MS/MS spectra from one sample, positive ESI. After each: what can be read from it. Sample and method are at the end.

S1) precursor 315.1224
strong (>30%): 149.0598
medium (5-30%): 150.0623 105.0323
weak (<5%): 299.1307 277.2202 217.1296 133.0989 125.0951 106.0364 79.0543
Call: Likely Diethylene glycol dibenzoate, O=C(OCCOCCOC(=O)c1ccccc1)c1ccccc1 (C18H18O5, [M+H]+). A better scan would help confirm this. Observed at 3.7 min.
Possible structures for C18H18O5 [M+H]+ (probability): Diethylene glycol dibenzoate, O=C(OCCOCCOC(=O)c1ccccc1)c1ccccc1: 0.87; other: 0.13

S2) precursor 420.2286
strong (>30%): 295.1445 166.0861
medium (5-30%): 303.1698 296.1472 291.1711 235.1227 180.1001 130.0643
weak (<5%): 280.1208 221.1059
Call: Best ion formula, uncertain: C25H30N3O3+. Observed at 3.8 min.

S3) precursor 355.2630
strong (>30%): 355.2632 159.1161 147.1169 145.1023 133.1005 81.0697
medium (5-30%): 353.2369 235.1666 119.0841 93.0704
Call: The ion is C24H35O2+. A better scan would help confirm this. Observed at 3.7 min.

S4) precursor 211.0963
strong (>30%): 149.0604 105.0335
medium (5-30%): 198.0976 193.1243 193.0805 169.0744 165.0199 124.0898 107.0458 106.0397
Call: Likely formula C11H14O4 ([M+H]+, ion C11H15O4+). Observed at 3.8 min.

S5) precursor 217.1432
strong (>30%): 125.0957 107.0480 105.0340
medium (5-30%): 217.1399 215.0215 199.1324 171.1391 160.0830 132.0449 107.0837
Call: Precursor loses H2O to 199.1324. Likely formula C11H20O4 ([M+H]+, ion C11H21O4+). Some main peaks are unassigned, so the spectrum may be mixed. Observed at 3.7 min.

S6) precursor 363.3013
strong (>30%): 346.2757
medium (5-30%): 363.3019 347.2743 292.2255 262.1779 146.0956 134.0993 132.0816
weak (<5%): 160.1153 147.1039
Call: Best ion formula, uncertain: C22H39N2O2+. A better scan would help confirm this. Observed at 3.7 min.

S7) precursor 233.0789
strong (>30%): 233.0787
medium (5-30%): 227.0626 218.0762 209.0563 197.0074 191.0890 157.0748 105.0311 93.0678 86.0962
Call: Fragments with one fitting formula: 86.0962 C5H12N+. Possible markers: 86.0962 (leucine or isoleucine immonium). Formula: undetermined. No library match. Observed at 3.7 min.

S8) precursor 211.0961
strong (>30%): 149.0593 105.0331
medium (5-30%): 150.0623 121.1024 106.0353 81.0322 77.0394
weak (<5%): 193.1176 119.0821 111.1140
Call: Likely formula C11H14O4 ([M+H]+, ion C11H15O4+). A better scan would help confirm this. Observed at 3.7 min.
Possible structures for C11H14O4 [M+H]+ (probability): 2-(2-Hydroxyethoxy)ethyl benzoate, O=C(OCCOCCO)c1ccccc1: 0.34; 2-(methoxymethoxy)ethyl benzoate, COCOCCOC(=O)c1ccccc1: 0.24; other: 0.42

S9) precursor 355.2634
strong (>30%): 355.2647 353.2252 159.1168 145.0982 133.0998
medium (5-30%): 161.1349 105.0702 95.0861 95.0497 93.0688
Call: Fragments with one fitting formula: 159.1168 C12H15+. Formula: undetermined. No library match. Observed at 3.7 min.

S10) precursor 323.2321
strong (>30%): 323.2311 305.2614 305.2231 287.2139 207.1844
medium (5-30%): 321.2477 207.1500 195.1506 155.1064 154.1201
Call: Best ion formula, uncertain: C18H31N2O3+. A better scan would help confirm this. Observed at 3.8 min.

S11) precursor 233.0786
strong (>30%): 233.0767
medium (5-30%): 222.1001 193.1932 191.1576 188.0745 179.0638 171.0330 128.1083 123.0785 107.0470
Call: Best ion formula, uncertain: C11H14NaO4+. A better scan would help confirm this. Observed at 3.7 min.

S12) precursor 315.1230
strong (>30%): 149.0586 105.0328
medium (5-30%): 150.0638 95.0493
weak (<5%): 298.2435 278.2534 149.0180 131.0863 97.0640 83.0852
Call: Likely Diethylene glycol dibenzoate, O=C(OCCOCCOC(=O)c1ccccc1)c1ccccc1 (C18H18O5, [M+H]+). Observed at 3.7 min.
Possible structures for C18H18O5 [M+H]+ (probability): Diethylene glycol dibenzoate, O=C(OCCOCCOC(=O)c1ccccc1)c1ccccc1: 0.79; other: 0.21

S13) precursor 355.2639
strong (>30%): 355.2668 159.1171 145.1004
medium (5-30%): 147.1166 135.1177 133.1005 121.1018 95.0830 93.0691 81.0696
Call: Fragments with one fitting formula: 147.1166 C11H15+, 145.1004 C11H13+, 133.1005 C10H13+, 81.0696 C6H9+. Formula: undetermined. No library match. Observed at 3.7 min.

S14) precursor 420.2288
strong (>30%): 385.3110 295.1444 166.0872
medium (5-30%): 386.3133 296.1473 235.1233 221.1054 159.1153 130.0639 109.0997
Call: Formula: undetermined. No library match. Observed at 3.8 min.

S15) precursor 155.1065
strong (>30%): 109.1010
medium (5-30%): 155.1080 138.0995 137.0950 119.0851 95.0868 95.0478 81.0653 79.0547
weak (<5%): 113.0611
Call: Precursor loses H2O to 137.0950, CH2O2 to 109.1010. Likely formula C9H14O2 ([M+H]+, ion C9H15O2+). A better scan would help confirm this. Observed at 3.8 min.

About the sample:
Organism: Homo sapiens
MS platform: maXis
Preparation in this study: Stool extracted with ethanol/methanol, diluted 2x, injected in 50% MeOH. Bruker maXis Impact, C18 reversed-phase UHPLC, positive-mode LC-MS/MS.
Treatment: antibiotic use within <6 months
Material: stool
Clinical group: vaginal birth
Extract: 90% EtOH
Title: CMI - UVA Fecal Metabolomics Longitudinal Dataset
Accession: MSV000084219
